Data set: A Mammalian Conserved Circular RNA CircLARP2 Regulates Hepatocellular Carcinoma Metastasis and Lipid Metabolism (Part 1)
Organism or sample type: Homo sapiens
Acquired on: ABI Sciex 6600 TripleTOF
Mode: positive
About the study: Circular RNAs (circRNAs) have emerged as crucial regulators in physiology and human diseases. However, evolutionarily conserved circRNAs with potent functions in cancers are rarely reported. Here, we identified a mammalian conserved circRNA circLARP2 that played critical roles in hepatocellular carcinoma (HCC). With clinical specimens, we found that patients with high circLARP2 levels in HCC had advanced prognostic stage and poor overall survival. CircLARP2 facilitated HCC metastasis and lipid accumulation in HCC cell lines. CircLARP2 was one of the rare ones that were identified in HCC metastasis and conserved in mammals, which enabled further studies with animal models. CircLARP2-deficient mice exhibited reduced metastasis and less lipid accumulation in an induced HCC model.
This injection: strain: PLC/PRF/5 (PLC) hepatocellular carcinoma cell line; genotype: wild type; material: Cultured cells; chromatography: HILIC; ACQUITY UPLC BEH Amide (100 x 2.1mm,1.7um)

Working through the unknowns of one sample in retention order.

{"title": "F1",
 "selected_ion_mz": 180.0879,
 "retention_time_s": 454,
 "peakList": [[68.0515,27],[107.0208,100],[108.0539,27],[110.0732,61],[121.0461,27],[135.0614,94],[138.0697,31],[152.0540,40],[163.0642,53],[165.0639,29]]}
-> Tentative composition C7H10N5O+. This scan alone may not settle the call. Much of the strong signal is not assigned to this ion.

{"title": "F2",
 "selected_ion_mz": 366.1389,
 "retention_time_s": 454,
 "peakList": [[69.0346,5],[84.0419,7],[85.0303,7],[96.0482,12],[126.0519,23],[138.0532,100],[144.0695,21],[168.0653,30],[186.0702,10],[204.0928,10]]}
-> Tentative composition C14H24NO10+. May be an in-source fragment.
Annotated peaks: 168.0653 = C8H10NO3+ loss of C6H14O7; 69.0346 = C4H5O+

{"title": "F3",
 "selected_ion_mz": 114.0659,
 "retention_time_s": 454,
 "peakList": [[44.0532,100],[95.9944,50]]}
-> The ion is C4H8N3O+. This scan alone may not settle the call. Much of the strong signal is not assigned to this ion.

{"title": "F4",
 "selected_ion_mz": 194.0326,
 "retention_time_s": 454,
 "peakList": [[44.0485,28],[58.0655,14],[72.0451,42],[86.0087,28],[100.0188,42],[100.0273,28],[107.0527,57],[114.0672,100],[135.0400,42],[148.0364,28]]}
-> Tentative composition C4H9N3O4P+.

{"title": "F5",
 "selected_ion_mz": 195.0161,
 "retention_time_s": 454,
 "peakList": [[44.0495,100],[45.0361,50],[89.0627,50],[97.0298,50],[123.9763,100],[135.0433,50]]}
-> The ion is C4H8N2O5P+. Another ion of the same compound would help confirm this. Much of the strong signal is not assigned to this ion.

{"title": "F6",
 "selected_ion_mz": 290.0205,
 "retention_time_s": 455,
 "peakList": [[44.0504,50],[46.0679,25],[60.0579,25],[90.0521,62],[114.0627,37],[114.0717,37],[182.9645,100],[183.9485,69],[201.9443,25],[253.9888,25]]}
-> Small ions: 44.0504 C2H6N+.

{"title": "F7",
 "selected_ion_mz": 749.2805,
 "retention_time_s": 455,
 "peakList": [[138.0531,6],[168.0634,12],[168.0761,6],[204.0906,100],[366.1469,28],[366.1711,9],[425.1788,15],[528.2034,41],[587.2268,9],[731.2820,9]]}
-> [M+H]+ of C28H48N2O21; a weak lead is Glycan Man2a, CC(=O)NC1C(O)OC(CO)C(OC2OC(CO)C(OC3OC(COC4OC(CO)C(O)C(O)C4O)C(O)C(O)C3O)C(O)C2NC(C)=O)C1O or something close to it. Likely class: Organooxygen compounds.
Annotated peaks: 587.2268 = C22H39N2O16+ loss of C6H10O5; 425.1788 = C16H29N2O11+; 366.1711 = C22H24NO4+; 366.1469 = C25H20NO2+

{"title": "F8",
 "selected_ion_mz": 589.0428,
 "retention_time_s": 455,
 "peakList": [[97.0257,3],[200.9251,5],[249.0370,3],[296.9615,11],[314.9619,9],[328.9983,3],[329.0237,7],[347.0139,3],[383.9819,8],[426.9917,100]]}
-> [M+Na]+ of C15H24N2O17P2; a weak lead is Uridine diphosphate glucose, O=c1nc(O)ccn1C1OC(COP(=O)(O)OP(=O)(O)OC2OC(CO)C(O)C(O)C2O)C(O)C1O or something close to it.
Structure candidates for C15H24N2O17P2 [M+Na]+, most likely first: Uridine diphosphate glucose, O=c1nc(O)ccn1C1OC(COP(=O)(O)OP(=O)(O)OC2OC(CO)C(O)C(O)C2O)C(O)C1O, p=0.64; O=c1ccn(C2OC(COP(=O)(O)OP(=O)(O)OC3OC(C(O)CO)C(O)C3O)C(O)C2O)c(=O)[nH]1, p=0.05; O=CC(O)C(O)C(O)C(CO)OP(=O)(OCC1OC(n2ccc(=O)[nH]c2=O)C(O)C1O)OP(=O)(O)O, p=0.04; O=c1ccn(C2OC(COP(=O)(OC3OC(CO)C(O)C(O)C3O)OP(=O)(O)O)C(O)C2O)c(=O)[nH]1, p=0.04; O=c1ccn(C2OC(COP(=O)(O)OP(=O)(O)OC3(CO)OCC(O)C(O)C3O)C(O)C2O)c(=O)[nH]1, p=0.03; none of these, p=0.20
Annotated peaks: 426.9917 = C9H14N2NaO12P2+ loss of C6H10O5

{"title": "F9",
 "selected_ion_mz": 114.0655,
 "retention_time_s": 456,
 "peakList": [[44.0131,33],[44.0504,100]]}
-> The ion is C4H8N3O+. May be an in-source fragment.
Annotated peaks: 44.0504 = C2H6N+ loss of C2H2N2O; 44.0131 = CH2NO+ loss of C3H6N2

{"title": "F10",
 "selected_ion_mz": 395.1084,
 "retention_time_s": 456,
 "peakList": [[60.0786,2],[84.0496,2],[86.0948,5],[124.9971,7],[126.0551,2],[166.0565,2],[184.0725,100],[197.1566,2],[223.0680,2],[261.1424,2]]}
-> Tentative formulas, best first: C18H23N2O4S2+ 0.20.

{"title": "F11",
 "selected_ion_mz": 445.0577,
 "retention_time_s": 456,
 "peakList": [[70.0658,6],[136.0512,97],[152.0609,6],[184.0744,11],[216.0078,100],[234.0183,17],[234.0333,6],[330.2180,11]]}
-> Tentative composition C8H20N6NaO10P2+. This scan alone may not settle the call.
Structure candidates for C4H10N3O5P [2M+Na]+, most likely first: Phosphocreatine, CN(CC(=O)O)C(=N)NP(=O)(O)O, p=0.30; none of these, p=0.70
Annotated peaks: 70.0658 = C4H8N+

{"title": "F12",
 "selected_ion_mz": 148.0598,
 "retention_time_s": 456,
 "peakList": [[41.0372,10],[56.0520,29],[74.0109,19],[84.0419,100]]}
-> The ion is C5H10NO4+.

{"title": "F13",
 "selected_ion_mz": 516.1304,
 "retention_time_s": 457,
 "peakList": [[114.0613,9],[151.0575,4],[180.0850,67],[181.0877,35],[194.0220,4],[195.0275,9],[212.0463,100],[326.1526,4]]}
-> Tentative formulas, best first: C25H26NO9S+ 0.19. The spectrum may be mixed.

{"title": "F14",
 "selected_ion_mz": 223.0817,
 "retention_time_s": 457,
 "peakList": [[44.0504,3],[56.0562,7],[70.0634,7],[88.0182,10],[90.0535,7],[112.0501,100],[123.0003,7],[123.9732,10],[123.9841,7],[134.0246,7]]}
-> Tentative formulas, best first: C9H11N4O3+ 0.48. Small ions: 90.0535 C3H8NO2+.

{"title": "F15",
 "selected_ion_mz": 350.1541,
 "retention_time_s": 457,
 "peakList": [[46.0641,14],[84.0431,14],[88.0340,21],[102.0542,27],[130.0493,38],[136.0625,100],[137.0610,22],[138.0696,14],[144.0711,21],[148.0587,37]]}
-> Small ions: 102.0542 C4H8NO2+, 46.0641 C2H8N+. The spectrum may be mixed.
